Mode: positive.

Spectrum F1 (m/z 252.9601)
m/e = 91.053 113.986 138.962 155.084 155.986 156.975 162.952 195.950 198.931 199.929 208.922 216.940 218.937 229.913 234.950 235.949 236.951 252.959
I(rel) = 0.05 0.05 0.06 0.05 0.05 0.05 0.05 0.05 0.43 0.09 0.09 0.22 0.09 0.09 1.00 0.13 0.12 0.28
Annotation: Likely inorganic or metal-containing ion. A better scan would help confirm this. (p = 0.76). Elutes at 1.4 min.

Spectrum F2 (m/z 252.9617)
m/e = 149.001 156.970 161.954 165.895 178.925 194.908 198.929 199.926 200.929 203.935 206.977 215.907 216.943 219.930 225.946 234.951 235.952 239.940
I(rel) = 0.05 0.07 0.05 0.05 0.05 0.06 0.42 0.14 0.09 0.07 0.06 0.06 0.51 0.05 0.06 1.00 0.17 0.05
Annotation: Likely inorganic or metal-containing ion. A better scan would help confirm this. (p = 0.72). Elutes at 1.5 min.

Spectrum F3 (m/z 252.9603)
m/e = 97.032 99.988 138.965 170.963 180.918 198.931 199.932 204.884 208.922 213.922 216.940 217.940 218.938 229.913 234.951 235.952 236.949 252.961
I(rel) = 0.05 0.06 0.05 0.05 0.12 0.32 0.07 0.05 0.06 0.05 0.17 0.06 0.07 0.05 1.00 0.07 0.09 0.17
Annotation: Likely inorganic or metal-containing ion. A better scan would help confirm this. (p = 0.77). Elutes at 1.6 min.

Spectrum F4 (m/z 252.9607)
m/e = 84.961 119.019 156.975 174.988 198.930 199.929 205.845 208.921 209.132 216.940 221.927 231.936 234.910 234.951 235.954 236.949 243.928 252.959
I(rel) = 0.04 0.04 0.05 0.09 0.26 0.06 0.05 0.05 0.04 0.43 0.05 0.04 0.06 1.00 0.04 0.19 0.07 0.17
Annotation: Likely inorganic or metal-containing ion. A better scan would help confirm this. (p = 0.78). Elutes at 1.6 min.

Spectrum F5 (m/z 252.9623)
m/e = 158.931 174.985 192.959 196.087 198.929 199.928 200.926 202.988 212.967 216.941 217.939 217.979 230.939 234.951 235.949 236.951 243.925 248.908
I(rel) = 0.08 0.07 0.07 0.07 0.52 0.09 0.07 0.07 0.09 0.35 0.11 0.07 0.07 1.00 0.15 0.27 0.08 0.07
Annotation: Likely inorganic or metal-containing ion. A better scan would help confirm this. (p = 0.63). Elutes at 1.7 min.

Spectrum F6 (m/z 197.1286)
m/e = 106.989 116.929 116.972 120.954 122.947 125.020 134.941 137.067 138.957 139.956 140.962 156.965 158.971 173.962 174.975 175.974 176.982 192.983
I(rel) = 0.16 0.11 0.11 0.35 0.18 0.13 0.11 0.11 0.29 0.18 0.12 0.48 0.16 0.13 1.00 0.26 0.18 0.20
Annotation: Formula: undetermined. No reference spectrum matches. Elutes at 1.9 min.

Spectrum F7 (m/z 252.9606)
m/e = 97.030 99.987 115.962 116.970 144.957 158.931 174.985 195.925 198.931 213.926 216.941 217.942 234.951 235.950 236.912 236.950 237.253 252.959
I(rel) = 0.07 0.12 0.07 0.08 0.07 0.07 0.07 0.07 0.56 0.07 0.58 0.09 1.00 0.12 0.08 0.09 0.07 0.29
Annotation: Likely inorganic or metal-containing ion. A better scan would help confirm this. (p = 0.71). Elutes at 2.0 min.

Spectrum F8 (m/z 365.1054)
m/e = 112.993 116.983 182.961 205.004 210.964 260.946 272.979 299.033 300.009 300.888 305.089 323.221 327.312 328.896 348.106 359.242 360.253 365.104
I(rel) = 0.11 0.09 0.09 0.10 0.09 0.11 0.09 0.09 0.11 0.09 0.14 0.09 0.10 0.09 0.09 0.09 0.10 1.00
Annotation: Ion formula probably C12H22NaO11+. Elutes at 2.2 min.

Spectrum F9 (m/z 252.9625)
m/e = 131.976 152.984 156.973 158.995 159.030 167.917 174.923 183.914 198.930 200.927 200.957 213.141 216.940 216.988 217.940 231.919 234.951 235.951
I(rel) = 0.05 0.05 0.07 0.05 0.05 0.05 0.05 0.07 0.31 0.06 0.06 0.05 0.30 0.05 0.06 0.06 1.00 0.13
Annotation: Likely inorganic or metal-containing ion. A better scan would help confirm this. (p = 0.64). Elutes at 2.2 min.

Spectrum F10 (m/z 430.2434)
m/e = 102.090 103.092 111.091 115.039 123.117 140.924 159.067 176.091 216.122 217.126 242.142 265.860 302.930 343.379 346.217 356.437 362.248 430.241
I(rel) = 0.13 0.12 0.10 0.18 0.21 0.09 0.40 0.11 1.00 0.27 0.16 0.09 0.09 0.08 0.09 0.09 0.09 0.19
label = [C5H12NO+] - - [C5H7O3+ (piece *C(=O)CCC(=O)OC)] [C9H15+] - - [C7H14NO4+] [C10H18NO4+] - - - - - - - - [C21H36NO8+ precursor]
Annotation: Likely COC(=O)CCC(=O)OCCN1C(C)(C)CC(OC(=O)CCC(=O)OC)CC1(C)C (C21H35NO8, [M+H]+). A better scan would help confirm this. (p = 0.73). Elutes at 3.5 min.
Ranked candidates for C21H35NO8 [M+H]+: COC(=O)CCC(=O)OCCN1C(C)(C)CC(OC(=O)CCC(=O)OC)CC1(C)C (0.73); none of these (0.27)

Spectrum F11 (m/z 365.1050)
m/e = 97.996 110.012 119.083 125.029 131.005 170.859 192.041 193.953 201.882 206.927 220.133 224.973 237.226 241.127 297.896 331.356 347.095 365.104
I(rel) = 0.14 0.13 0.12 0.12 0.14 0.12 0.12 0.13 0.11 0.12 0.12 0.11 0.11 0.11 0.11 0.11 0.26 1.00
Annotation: Ion formula probably C12H22NaO11+. Some main peaks are unassigned, so the spectrum may be mixed. Elutes at 4.3 min.

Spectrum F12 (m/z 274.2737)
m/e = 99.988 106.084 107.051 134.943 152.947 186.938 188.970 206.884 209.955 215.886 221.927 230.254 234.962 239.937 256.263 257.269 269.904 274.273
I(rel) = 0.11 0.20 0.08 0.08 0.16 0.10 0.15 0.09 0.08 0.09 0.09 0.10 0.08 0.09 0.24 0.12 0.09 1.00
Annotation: Ion formula probably C16H36NO2+. Elutes at 5.2 min.

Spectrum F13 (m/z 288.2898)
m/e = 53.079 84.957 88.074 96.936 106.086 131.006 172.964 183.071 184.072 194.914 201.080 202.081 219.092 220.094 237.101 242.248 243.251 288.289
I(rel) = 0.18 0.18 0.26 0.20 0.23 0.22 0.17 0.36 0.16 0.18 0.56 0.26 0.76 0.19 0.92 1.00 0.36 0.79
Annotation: Ion formula probably C17H38NO2+. Some main peaks are unassigned, so the spectrum may be mixed. Elutes at 5.3 min.

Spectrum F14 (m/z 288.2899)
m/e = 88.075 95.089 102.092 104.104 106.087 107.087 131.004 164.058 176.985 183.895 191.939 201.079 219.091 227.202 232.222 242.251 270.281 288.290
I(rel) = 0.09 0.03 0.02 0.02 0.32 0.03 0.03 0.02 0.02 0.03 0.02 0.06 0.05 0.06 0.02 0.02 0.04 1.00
label = [C4H10NO+] - [C5H12NO+] - [C4H12NO2+] - - - - - - - - - - - [C17H36NO+ loss of H2O] [C17H38NO2+ precursor]
Annotation: Ion formula probably C17H38NO2+. (p = 0.87). Elutes at 5.5 min.
Ranked candidates for C17H34O2 [M+NH4]+: Methyl hexadecanoate, CCCCCCCCCCCCCCCC(=O)OC (0.28); FA 17:0, CCCCCCCCCCCCCCCCC(=O)O (0.13); none of these (0.59)

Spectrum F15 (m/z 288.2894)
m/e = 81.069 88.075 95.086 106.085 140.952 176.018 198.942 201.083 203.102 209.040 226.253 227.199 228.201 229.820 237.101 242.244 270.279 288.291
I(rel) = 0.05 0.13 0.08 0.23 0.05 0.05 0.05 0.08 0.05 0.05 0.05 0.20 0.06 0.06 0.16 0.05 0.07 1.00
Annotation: Ion formula probably C17H38NO2+. Elutes at 5.5 min.

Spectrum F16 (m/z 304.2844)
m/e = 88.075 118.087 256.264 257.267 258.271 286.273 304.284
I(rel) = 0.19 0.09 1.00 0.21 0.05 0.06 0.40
label = [C4H10NO+] [C5H12NO2+] [C16H34NO+ loss of CH4O2] - - [C17H36NO2+ loss of H2O] [C17H38NO3+ precursor]
Annotation: Tentatively N,N-bis(2-hydroxyethyl)tridecan-1-amine oxide, CCCCCCCCCCCCC[N+]([O-])(CCO)CCO or a related isomer (C17H37NO3, [M+H]+). Likely class: Organonitrogen compounds. (p = 0.65). Elutes at 5.6 min.
Ranked candidates for C17H37NO3 [M+H]+: N,N-bis(2-hydroxyethyl)tridecan-1-amine oxide, CCCCCCCCCCCCC[N+]([O-])(CCO)CCO (0.65); none of these (0.35)

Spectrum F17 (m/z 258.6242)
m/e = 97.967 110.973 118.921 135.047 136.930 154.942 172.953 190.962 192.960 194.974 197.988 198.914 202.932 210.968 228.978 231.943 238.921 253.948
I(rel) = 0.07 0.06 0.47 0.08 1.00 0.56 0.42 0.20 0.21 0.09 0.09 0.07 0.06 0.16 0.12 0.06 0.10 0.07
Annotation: Likely inorganic or metal-containing ion. (p = 0.80). Elutes at 6.2 min.

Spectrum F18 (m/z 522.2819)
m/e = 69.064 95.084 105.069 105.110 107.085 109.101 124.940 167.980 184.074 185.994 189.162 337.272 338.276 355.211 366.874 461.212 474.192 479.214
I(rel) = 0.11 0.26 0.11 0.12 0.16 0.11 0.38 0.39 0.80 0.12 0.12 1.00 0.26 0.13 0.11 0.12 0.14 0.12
label = - [C7H11+] [C8H9+] - [C8H11+] [C8H13+] - - - [C6H5NO4P+] [C14H21+] [C21H37O3+] - [C19H31O6+] - - - -
Annotation: Tentatively the lipid LPS 18:2 (C24H44NO9P, [M+H]+). A better scan would help confirm this. (p = 0.69). Elutes at 6.2 min.

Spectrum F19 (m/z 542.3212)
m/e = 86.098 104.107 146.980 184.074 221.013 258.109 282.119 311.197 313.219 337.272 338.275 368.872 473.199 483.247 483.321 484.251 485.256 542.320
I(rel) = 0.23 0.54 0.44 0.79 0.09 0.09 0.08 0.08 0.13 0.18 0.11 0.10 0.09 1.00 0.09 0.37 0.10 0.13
label = [C5H12N+] [C5H14NO+] - - - [C8H21NO6P+] - [C14H32O5P+] - [C21H37O3+] - - - [C25H40O7P+ loss of C3H9N] [C27H48O5P+ loss of CHNO2] - - [C28H49NO7P+ precursor]
Annotation: Likely the lipid LPC 20:5 (C28H48NO7P, [M+H]+). (p = 0.76). Elutes at 6.3 min.

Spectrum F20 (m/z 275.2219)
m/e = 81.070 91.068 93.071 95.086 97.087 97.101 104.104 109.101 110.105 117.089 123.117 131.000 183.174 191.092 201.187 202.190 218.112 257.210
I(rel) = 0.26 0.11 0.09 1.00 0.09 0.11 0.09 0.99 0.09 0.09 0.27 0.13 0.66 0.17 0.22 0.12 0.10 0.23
label = [C6H9+] - [C7H9+] [C7H11+] - [C7H13+] - [C8H13+] - - [C9H15+] - [C12H23O+ loss of C3H8O3] - - - - [C15H29O3+ loss of H2O]
Annotation: Tentatively the lipid MG 12:0 (C15H30O4, [M+H]+). (p = 0.62). Elutes at 6.5 min.

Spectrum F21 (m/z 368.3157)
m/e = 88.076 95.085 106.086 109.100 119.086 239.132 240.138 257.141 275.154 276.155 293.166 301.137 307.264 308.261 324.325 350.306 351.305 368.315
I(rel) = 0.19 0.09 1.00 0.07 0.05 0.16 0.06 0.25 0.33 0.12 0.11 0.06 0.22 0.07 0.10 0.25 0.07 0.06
label = [C4H10NO+] [C7H11+] [C4H12NO2+] [C8H13+] [C9H11+] - - - - - - - [C20H35O2+ loss of C2H7NO] [C19H34NO2+ loss of C3H8O] [C21H42NO+ loss of CO2] [C22H40NO2+ loss of H2O] - [C22H42NO3+ precursor]
Annotation: Tentatively the lipid FA 18:2 amide of diethanolamine (C22H41NO3, [M+H]+). (p = 0.66). Elutes at 7.2 min.

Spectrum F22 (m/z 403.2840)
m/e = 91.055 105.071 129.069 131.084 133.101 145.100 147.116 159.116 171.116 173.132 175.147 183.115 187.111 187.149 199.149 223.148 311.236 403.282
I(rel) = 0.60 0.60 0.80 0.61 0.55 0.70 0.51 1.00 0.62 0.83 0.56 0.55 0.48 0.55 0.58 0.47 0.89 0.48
label = [C7H7+] [C8H9+] [C10H9+] [C10H11+] [C10H13+] [C11H13+] [C11H15+] [C12H15+] [C13H15+] [C13H17+] [C13H19+] [C14H15+] [C13H15O+] [C14H19+] [C15H19+] - [C22H31O+ loss of C3H8O3] [C25H39O4+ precursor]
Annotation: Ion formula probably C25H39O4+. (p = 0.80). Elutes at 7.6 min.

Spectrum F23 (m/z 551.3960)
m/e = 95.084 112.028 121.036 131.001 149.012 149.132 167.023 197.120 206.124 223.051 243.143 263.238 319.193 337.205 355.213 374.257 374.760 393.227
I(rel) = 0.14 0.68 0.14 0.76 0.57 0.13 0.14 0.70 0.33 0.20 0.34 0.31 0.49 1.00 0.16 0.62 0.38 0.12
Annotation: Formula: undetermined. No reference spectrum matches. Elutes at 7.7 min.

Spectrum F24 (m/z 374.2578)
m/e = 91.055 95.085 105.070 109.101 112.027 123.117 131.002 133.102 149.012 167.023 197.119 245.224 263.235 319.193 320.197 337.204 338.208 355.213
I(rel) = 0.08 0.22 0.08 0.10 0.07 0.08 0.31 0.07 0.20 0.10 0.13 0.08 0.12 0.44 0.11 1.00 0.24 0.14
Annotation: Small ions: 123.117 C9H15+, 105.070 C8H9+. Formula: undetermined. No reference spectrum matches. Elutes at 7.8 min.

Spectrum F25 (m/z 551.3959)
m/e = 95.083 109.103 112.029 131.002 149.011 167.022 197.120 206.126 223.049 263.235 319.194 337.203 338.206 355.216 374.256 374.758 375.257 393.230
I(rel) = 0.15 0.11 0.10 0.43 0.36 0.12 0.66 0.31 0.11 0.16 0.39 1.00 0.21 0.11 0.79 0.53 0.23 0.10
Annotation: Formula: undetermined. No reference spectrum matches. Elutes at 7.8 min.

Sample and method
Sample origin: Homo sapiens
Instrument: maXis
Study design: Human breast milk was extracted with different solvents to compare extraction efficiency for untargeted metabolomics. Runs include blanks, dilution tests and solvent screen samples.
Preparation in this study: Breast milk extracted with different solvents; C18 reversed-phase UHPLC, Bruker maXis Impact, positive mode LC-MS/MS.
Material: breast milk
Dilution factor: 1
Method: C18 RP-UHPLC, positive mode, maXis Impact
Title: Breast Milk metabolomics - Solvent Screen
